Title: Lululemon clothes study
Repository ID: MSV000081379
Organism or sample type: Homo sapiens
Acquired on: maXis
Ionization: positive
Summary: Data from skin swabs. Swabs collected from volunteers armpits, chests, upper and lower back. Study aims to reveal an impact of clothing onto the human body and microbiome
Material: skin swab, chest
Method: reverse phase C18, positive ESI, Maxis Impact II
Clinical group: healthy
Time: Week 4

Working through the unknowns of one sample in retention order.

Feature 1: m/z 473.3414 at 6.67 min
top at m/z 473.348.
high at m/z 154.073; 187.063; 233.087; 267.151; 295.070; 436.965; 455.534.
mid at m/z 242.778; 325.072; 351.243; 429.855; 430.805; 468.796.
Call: Ion formula C24H50NaO7+; adduct and structure open. This ion alone may not settle the call. Some main peaks are unassigned, so the spectrum may be mixed.

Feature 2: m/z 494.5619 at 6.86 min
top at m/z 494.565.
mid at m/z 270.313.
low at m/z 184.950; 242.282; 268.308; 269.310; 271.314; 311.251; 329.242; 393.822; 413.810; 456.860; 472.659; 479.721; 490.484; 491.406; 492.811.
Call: Best ion formula, uncertain: C34H72N+. A better scan would help confirm this.

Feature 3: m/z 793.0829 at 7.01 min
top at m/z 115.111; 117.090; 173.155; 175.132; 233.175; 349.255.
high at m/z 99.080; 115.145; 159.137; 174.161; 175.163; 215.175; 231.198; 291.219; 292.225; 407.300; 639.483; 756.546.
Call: Low-mass fragments fit 174.161 C8H20N3O+. No formula scored well. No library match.

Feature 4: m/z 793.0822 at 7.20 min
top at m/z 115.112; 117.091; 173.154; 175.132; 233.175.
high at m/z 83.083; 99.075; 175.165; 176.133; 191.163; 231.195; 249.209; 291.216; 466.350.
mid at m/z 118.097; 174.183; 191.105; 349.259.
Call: Low-mass fragments fit 174.183 C10H24NO+, 118.097 C4H12N3O+. No formula scored well. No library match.

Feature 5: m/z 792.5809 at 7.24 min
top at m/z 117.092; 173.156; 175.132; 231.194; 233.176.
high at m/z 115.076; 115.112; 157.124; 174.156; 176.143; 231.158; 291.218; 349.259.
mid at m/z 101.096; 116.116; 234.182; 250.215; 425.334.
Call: Low-mass fragments fit 173.156 C10H21O2+. No formula scored well. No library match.

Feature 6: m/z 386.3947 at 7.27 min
top at m/z 368.388 [C24H50NO+ loss of H2O]; 386.400 [precursor].
high at m/z 95.087 [C7H11+]; 175.134; 192.993; 303.799; 319.139; 321.234; 324.362 [C22H46N+ loss of C2H6O2]; 338.380 [C23H48N+ loss of CH4O2]; 339.394; 345.134; 350.379 [C24H48N+ loss of 2 H2O]; 351.378; 369.399; 370.383; 384.379.
mid at m/z 342.767.
Call: Best ion formula, uncertain: C24H52NO2+. A better scan would help confirm this. (p = 0.77)

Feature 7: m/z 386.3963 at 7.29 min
top at m/z 368.391 [C24H50NO+ loss of H2O]; 386.399 [precursor].
high at m/z 369.390.
mid at m/z 109.106; 111.120; 184.001; 295.296; 324.364 [C22H46N+ loss of C2H6O2]; 325.370; 350.384; 365.181; 366.346; 368.316; 368.891; 370.390; 380.104; 384.262; 384.828.
Call: Best ion formula, uncertain: C24H52NO2+. A better scan would help confirm this. (p = 0.77)

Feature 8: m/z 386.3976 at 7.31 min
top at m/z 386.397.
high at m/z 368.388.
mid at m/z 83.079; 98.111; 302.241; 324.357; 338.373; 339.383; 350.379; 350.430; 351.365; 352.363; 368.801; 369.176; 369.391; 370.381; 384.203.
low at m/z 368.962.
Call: Best ion formula, uncertain: C24H52NO2+.

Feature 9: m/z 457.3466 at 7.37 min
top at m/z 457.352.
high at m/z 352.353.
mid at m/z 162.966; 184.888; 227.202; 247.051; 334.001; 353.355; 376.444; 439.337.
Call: Best ion formula, uncertain: C24H50NaO6+. This ion alone may not settle the call.

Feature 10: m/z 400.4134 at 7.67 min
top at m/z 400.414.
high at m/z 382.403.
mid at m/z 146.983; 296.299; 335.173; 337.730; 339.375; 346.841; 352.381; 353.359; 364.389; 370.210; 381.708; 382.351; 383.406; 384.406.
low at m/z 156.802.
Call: Best ion formula, uncertain: C25H54NO2+. A better scan would help confirm this.

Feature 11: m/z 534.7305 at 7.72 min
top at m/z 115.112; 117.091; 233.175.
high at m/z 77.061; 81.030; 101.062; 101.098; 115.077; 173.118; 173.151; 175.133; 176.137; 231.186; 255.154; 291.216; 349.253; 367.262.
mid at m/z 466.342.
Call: Low-mass fragments fit 115.077 C6H11O2+, 101.098 C6H13O+, 77.061 C3H9O2+. No formula scored well. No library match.

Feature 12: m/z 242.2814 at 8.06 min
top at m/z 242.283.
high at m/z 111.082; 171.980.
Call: Best ion formula, uncertain: C16H36N+. A better scan would help confirm this.

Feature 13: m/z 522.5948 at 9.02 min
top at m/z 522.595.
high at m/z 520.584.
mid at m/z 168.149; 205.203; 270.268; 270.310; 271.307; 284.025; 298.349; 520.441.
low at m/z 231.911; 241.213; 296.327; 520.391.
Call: Best ion formula, uncertain: C36H76N+.

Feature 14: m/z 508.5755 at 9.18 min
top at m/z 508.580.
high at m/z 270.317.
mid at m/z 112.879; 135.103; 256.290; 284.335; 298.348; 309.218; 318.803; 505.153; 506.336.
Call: Best ion formula, uncertain: C35H74N+. A better scan would help confirm this.

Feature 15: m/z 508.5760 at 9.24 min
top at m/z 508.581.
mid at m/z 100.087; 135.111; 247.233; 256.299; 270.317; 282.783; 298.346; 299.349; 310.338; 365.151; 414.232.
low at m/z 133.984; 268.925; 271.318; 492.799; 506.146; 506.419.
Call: Best ion formula, uncertain: C35H74N+. A better scan would help confirm this.

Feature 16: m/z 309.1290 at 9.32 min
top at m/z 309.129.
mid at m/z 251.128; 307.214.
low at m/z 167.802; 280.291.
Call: Likely formula C14H22O6 ([M+Na]+, ion C14H22NaO6+). This ion alone may not settle the call. (p = 0.85)

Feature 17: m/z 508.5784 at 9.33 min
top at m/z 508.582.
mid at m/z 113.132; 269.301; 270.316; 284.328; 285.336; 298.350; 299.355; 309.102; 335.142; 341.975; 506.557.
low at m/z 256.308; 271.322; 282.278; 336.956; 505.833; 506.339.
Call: Best ion formula, uncertain: C35H74N+. A better scan would help confirm this.

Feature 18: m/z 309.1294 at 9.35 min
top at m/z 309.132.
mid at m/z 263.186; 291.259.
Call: Ion formula C14H22NaO6+; adduct and structure open. This ion alone may not settle the call.

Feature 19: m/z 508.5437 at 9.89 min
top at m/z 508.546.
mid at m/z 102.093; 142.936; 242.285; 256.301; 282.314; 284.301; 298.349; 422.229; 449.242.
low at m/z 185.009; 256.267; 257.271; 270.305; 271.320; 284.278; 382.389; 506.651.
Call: Best ion formula, uncertain: C34H70NO+.

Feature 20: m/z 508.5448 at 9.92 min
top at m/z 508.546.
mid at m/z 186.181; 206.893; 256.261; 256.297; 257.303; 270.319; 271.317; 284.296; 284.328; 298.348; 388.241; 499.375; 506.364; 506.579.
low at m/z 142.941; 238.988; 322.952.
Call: Best ion formula, uncertain: C34H70NO+.
